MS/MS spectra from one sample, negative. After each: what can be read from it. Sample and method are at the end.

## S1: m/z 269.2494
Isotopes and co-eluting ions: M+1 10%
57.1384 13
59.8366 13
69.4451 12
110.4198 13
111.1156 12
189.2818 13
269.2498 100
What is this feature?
Best ion formula, uncertain: C17H33O2-. This scan alone may not settle the call. tR 531 s. Energy setting: 40.

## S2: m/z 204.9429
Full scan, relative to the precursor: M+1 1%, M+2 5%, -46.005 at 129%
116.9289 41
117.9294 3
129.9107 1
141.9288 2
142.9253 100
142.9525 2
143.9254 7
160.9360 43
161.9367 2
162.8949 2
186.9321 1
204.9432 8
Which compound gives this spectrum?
Likely inorganic or metal-containing ion. tR 517 s. Energy setting: 40.

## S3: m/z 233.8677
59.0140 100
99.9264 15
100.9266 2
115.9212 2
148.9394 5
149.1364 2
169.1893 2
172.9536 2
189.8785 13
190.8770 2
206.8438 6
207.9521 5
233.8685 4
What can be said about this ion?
Likely inorganic or metal-containing ion. tR 525 s. Energy setting: 40.

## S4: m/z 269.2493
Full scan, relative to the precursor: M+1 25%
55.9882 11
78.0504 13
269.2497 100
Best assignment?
Best ion formula, uncertain: C17H33O2-. This scan alone may not settle the call. tR 520 s. Energy setting: 40.

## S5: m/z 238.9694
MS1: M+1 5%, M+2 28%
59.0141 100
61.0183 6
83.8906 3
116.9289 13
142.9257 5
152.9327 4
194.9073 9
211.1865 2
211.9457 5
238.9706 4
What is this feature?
Tentative formulas, best first: C6H7O6S2- (score 0.43, explains 50%). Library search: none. tR 516 s. Energy setting: 40.

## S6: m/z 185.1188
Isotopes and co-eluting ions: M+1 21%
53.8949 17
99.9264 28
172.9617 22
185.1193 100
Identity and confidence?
Best ion formula, uncertain: C10H17O3-. tR 537 s. Energy setting: 40.

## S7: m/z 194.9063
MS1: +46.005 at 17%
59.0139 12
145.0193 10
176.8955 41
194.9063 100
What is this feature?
Likely inorganic or metal-containing ion. This scan alone may not settle the call. tR 531 s. Energy setting: 40.

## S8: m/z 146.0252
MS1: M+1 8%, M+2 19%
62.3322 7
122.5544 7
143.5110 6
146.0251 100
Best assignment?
Best ion formula, uncertain: C8H4NO2-. This scan alone may not settle the call. tR 535 s. Energy setting: 40.

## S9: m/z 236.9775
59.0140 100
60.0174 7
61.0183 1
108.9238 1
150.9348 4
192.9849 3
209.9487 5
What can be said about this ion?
Tentative formulas, best first: C7H10BrO4- (score 0.11, explains 48%). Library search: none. The spectrum may be mixed. tR 527 s. Energy setting: 40.

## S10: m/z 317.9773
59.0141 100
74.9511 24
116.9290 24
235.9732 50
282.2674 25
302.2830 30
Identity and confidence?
Reads as salt cluster ion (C6H11NO8PNaK-). This scan alone may not settle the call. tR 529 s. Energy setting: 40.

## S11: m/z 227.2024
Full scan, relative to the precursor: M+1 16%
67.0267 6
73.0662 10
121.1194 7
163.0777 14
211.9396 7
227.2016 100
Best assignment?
Ion formula C14H27O2-; adduct and structure open. tR 520 s. Energy setting: 40.

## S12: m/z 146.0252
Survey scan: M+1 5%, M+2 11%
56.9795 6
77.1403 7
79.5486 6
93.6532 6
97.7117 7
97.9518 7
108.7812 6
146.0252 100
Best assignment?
Best ion formula, uncertain: C8H4NO2-. This scan alone may not settle the call. tR 515 s. Energy setting: 40.

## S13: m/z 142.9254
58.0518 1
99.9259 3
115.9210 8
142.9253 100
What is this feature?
Best ion formula, uncertain: C3BrN2-. This scan alone may not settle the call. tR 513 s. Energy setting: 40.

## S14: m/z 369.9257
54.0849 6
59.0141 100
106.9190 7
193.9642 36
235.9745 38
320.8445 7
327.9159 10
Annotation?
Likely inorganic or metal-containing ion. tR 520 s. Energy setting: 40.

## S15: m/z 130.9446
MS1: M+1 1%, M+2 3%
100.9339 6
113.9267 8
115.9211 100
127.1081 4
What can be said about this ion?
Likely inorganic or metal-containing ion. tR 535 s. Energy setting: 40.

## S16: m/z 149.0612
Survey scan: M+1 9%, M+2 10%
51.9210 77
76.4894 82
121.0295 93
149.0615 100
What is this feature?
Best ion formula, uncertain: C9H9O2-. This scan alone may not settle the call. tR 533 s. Energy setting: 40.

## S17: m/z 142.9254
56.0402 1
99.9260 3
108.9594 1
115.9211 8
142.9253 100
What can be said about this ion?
Best ion formula, uncertain: C3BrN2-. This scan alone may not settle the call. tR 533 s. Energy setting: 40.

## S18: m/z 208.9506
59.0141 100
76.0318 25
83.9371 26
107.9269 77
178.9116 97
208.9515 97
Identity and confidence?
Likely inorganic or metal-containing ion. tR 520 s. Energy setting: 40.

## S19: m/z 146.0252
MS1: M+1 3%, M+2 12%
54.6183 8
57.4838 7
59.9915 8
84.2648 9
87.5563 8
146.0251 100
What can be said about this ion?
Ion formula C8H4NO2-; adduct and structure open. This scan alone may not settle the call. tR 525 s. Energy setting: 40.

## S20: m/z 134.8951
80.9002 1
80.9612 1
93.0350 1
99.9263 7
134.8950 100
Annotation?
Likely inorganic or metal-containing ion. This scan alone may not settle the call. tR 519 s. Energy setting: 40.

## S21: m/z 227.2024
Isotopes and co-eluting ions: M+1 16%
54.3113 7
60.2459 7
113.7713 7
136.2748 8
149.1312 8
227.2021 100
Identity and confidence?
Best ion formula, uncertain: C14H27O2-. This scan alone may not settle the call. tR 531 s. Energy setting: 40.

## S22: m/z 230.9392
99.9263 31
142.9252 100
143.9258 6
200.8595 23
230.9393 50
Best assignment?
Likely inorganic or metal-containing ion. The spectrum may be mixed. tR 522 s. Energy setting: 40.

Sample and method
Organism: Mus musculus
MS platform: Thermo Q Exactive HF hybrid Orbitrap
Sample metadata: material: anterior cingulate cortex; genotype: wild type; strain: C57 (wild-type control for Shank3b); treatment: WT; chromatography: Reversed phase; Thermo Hypersil GOLD aQ (100 x 2.1mm,1.9um)
Data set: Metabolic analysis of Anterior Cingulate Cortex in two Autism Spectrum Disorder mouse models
